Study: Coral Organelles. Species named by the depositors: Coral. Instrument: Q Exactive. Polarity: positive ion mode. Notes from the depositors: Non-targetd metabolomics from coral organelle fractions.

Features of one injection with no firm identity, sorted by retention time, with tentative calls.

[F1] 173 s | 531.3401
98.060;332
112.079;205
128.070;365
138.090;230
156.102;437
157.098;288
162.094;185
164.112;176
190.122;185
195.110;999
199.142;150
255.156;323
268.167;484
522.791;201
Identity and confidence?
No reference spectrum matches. No formula scored well. Low-mass fragments fit 156.102 C8H14NO2+, 98.060 C5H8NO+.

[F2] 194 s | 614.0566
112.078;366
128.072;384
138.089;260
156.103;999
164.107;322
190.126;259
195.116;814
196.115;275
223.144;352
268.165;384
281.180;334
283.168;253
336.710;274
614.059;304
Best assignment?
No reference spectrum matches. No formula scored well. Low-mass fragments fit 164.107 C10H14NO+.

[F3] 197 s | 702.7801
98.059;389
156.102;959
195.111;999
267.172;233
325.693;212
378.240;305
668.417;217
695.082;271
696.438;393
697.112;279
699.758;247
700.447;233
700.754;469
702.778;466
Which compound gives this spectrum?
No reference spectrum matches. No formula scored well. Low-mass fragments fit 156.102 C8H14NO2+.

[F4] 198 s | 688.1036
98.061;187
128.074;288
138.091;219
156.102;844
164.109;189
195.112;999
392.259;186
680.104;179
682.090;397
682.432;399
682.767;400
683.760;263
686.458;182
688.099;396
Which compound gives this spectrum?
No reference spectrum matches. No formula scored well. Low-mass fragments fit 156.102 C8H14NO2+, 138.091 C8H12NO+, 98.061 C5H8NO+.

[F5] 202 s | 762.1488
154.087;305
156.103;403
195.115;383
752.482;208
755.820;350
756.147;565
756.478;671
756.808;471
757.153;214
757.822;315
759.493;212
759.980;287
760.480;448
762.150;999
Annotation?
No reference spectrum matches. No formula scored well.

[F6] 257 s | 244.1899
95.086;245 "C7H11+ loss of C6H15NO3"
97.064;282 "C6H9O+ loss of C7H17NO2"
97.101;137 "C7H13+ loss of C6H13NO3"
107.085;207 "C8H11+ loss of C5H15NO3"
111.079;163
121.100;439
163.147;376
173.130;158
180.174;999 "C12H22N+ loss of CH2O2 + H2O"
181.156;280
181.179;283
182.159;104
198.186;181 "C12H24NO+ loss of CH2O2"
226.180;313 "C13H24NO2+ loss of H2O"
What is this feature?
Best ion formula, uncertain: C13H26NO3+. This scan alone may not settle the call.

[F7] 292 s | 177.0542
97.968;28
105.069;45
109.029;34
111.047;35
120.084;32
121.030;690
122.040;51
139.000;28
149.023;999 "C8H5O3+ loss of C2H4"
150.028;192
151.028;77
154.942;27
Best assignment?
Tentatively Monoethyl phthalate, CCOC(=O)c1ccccc1C(=O)O (C10H10O4, [M+H-H2O]+). This scan alone may not settle the call.
Ranked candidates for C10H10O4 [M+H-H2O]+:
0.59 Monoethyl phthalate, CCOC(=O)c1ccccc1C(=O)O
0.41 none of these

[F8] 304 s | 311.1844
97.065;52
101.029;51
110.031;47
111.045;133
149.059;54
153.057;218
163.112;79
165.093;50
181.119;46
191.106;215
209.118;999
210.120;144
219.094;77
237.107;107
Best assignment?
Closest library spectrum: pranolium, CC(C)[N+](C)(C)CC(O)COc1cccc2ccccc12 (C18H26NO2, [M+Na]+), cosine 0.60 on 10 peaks; too weak to name it. No formula scored well. Low-mass fragments fit 163.112 C11H15O+, 97.065 C6H9O+.

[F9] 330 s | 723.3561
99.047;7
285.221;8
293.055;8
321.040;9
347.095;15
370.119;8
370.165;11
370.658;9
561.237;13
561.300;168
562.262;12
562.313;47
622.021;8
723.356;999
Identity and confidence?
C35H56NaO14+; most likely C35H56O14 as [M+Na]+. No structure assigned.

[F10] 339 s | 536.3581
104.107;999 "C5H14NO+"
105.110;165
132.102;239 "C6H14NO2+"
178.106;289
196.992;36
252.143;46
279.176;38
343.181;29
359.263;35
376.315;93
377.326;49 "C21H45O5+ loss of C9H5NO2"
394.335;68
433.166;29
536.359;498 "C30H50NO7+ (precursor)"
What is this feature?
Likely LDGCC 20:5, CCC=CCC=CCC=CCC=CCC=CCCCC(=O)OCC(O)COC(OCC[N+](C)(C)C)C(=O)[O-] or a close isomer (C30H49NO7, [M+H]+).
Ranked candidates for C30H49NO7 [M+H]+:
0.73 LDGCC 20:5, CCC=CCC=CCC=CCC=CCC=CCCCC(=O)OCC(O)COC(OCC[N+](C)(C)C)C(=O)[O-]
0.27 none of these

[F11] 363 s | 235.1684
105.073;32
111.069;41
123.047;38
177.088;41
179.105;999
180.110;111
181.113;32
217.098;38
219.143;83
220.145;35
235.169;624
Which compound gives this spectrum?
Best ion formula, uncertain: C15H23O2+. This scan alone may not settle the call.

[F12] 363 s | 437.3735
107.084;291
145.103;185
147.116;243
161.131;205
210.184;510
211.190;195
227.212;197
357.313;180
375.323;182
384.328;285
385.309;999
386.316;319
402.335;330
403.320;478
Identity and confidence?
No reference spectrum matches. No formula scored well. Neutral losses: H2O + NH3 to 402.335. Low-mass fragments fit 147.116 C11H15+.

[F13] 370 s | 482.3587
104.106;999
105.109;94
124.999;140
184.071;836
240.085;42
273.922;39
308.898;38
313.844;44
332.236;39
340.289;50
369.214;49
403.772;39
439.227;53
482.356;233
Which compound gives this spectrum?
Ion formula C24H53NO6P+; adduct and structure open. This scan alone may not settle the call.

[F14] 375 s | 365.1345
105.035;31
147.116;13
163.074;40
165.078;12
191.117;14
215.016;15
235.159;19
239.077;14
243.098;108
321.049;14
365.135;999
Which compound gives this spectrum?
Best ion formula, uncertain: C20H22NaO5+. Another ion of the same compound would help confirm this.

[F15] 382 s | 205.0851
105.072;57
120.082;46
121.028;150 "C7H5O2+ (*c1ccccc1C(=O)O)"
149.023;999 "C8H5O3+ (*C(=O)c1ccccc1C(=O)O)"
150.027;113
151.035;40
159.103;70
162.094;42
203.064;77
What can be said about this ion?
Likely Monobutyl phthalate, CCCCOC(=O)c1ccccc1C(=O)O (C12H14O4, [M+H-H2O]+). Likely class: Benzene and substituted derivatives. This scan alone may not settle the call.
Ranked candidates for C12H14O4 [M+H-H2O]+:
0.70 Monobutyl phthalate, CCCCOC(=O)c1ccccc1C(=O)O
0.30 none of these

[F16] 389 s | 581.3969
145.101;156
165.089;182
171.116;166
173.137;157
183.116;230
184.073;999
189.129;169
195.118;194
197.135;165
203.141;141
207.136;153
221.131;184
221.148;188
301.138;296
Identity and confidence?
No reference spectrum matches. No formula scored well. Low-mass fragments fit 145.101 C11H13+.

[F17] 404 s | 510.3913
104.107;841 "C5H14NO+"
105.110;116
109.027;67
125.001;349 "C2H6O4P+"
135.079;72
175.030;88
184.073;999 "C5H15NO4P+"
185.078;175
189.004;64
210.902;63
319.215;86
341.304;95 "C21H41O3+ loss of C5H16NO3P"
467.218;65
510.398;213 "C26H57NO6P+ (precursor)"
Which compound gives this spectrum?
C26H57NO6P+; most likely C26H56NO6P as [M+H]+. No structure assigned. This scan alone may not settle the call.

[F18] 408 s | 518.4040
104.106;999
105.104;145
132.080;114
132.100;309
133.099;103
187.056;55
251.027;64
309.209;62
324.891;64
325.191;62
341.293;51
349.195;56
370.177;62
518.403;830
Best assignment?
Best ion formula, uncertain: C28H56NO7+. This scan alone may not settle the call.

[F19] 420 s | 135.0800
95.050;210 "C6H7O+ loss of C3H4"
96.053;53
103.058;55
105.072;71
106.077;32
107.017;33
107.049;999 "C7H7O+ loss of C2H4"
108.052;253
115.056;202
116.058;45
119.049;58 "C8H7O+ loss of CH4"
120.055;30
120.971;35
135.078;85
Identity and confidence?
C9H11O+; most likely C9H10O as [M+H]+. No structure assigned.
Ranked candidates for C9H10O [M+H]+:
0.33 anol, CC=Cc1ccc(O)cc1
0.03 2-allylphenol, C=CCc1ccccc1O
0.64 none of these

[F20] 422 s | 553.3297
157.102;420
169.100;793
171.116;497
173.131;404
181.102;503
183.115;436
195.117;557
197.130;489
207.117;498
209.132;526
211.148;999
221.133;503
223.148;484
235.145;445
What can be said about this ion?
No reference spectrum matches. No formula scored well.

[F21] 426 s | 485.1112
223.066;44 "C9H10F2N2NaO+"
225.057;56
226.035;13 "C7H10F2NO3S+"
227.039;54 "C11H6F2N2Na+"
228.037;25
283.044;12
299.060;51
300.057;25
301.059;95
302.056;18
305.019;13
357.067;19
358.069;15
485.110;999 "C23H21F3N2NaO3S+ (precursor)"
Annotation?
Best ion formula, uncertain: C23H21F3N2NaO3S+. Another ion of the same compound would help confirm this.

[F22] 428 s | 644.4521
104.107;999 "C5H14NO+"
105.109;52
109.105;21
131.085;22
132.101;200 "C6H14NO2+"
133.102;36
252.149;25
519.262;20
644.452;903 "C38H62NO7+ (precursor)"
What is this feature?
Likely CCC=CCC=CCC=CCC=CCC=CCC=CCC=CCCCCCC(=O)OCC(O)COC(OCC[N+](C)(C)C)C(=O)[O-] or a close isomer (C38H61NO7, [M+H]+).
Ranked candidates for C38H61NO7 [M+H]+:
0.74 CCC=CCC=CCC=CCC=CCC=CCC=CCC=CCCCCCC(=O)OCC(O)COC(OCC[N+](C)(C)C)C(=O)[O-]
0.26 none of these

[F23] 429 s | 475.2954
251.047;999 "C12H12O4P+"
252.047;128
253.054;44
269.055;21
307.109;798 "C16H20O4P+ loss of C12H24"
308.113;116
363.124;31
363.171;449
364.176;134
419.231;36
What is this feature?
C28H44O4P+; most likely C28H43O4P as [M+H]+. No structure assigned.
Ranked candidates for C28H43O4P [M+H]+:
0.30 bis(2,4-ditert-butylphenyl) hydrogen phosphate, CC(C)(C)c1ccc(OP(=O)(O)Oc2ccc(C(C)(C)C)cc2C(C)(C)C)c(C(C)(C)C)c1
0.07 bis(2,6-ditert-butylphenyl) hydrogen phosphate, CC(C)(C)c1cccc(C(C)(C)C)c1OP(=O)(O)Oc1c(C(C)(C)C)cccc1C(C)(C)C
0.04 CC(C)(C)CC(C)(C)c1ccc(OP(=O)(O)Oc2ccc(C(C)(C)CC(C)(C)C)cc2)cc1
0.03 bis(3,5-ditert-butylphenyl) hydrogen phosphate, CC(C)(C)c1cc(OP(=O)(O)Oc2cc(C(C)(C)C)cc(C(C)(C)C)c2)cc(C(C)(C)C)c1
0.56 none of these

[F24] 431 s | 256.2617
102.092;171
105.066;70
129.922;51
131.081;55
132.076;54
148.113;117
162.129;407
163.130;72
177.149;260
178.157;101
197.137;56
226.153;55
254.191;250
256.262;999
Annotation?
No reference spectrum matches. No formula scored well.

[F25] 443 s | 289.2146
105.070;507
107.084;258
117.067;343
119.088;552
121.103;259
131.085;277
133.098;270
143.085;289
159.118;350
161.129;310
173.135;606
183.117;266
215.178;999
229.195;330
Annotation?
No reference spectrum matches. No formula scored well. Low-mass fragments fit 143.085 C11H11+.

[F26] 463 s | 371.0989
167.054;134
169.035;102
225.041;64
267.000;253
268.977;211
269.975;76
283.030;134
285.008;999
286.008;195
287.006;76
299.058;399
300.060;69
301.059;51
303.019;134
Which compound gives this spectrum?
Reads as siloxane background ion.

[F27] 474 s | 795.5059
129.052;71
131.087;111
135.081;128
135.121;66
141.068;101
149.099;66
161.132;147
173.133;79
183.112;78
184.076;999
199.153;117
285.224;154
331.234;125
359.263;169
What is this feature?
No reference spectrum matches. No formula scored well. Low-mass fragments fit 173.133 C13H17+, 135.081 C9H11O+.

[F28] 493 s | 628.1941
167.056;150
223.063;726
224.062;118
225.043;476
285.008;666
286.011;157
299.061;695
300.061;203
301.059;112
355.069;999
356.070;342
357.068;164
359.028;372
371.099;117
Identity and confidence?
Reads as siloxane background ion.

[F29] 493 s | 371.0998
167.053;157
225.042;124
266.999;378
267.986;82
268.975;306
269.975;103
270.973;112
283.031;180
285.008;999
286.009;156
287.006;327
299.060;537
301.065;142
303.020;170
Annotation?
Reads as siloxane background ion.
